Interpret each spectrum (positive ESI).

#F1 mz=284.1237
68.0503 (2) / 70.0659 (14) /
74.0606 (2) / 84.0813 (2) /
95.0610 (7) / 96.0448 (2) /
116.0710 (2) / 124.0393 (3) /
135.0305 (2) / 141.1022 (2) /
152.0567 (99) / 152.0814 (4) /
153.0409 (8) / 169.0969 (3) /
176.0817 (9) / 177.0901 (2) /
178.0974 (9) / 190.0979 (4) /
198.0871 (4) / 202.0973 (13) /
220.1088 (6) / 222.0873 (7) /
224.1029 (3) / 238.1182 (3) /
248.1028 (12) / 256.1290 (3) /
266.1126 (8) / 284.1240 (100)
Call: Low-mass fragments fit 95.0610 C5H7N2+. It comes off at 0.5 min.

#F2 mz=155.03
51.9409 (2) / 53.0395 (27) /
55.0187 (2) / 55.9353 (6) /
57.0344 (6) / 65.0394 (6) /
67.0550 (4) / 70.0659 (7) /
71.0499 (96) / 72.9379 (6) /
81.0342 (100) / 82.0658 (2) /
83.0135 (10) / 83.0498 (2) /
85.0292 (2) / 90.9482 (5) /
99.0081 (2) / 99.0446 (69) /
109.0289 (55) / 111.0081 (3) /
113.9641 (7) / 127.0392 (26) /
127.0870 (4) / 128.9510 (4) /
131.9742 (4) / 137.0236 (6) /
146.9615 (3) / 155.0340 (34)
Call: Not annotated. It comes off at 0.5 min.

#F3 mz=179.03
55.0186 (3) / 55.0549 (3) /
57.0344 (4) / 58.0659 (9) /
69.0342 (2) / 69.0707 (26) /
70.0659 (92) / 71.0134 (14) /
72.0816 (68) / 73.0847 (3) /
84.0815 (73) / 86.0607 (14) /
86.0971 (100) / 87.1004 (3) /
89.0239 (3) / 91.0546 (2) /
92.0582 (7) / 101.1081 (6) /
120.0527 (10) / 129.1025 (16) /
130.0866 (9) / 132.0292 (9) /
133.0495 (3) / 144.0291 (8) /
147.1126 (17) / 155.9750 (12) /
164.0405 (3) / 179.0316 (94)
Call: No confident match or formula. It comes off at 0.5 min.

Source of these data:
Organism: Penicillium expansum
Instrument: Q Exactive Plus
Preparation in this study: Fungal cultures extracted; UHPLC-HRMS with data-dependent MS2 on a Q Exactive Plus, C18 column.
Method: UHPLC-HRMS ddMS2 C18 Q Exactive Plus
Title: environmental fungi dataset 01
Repository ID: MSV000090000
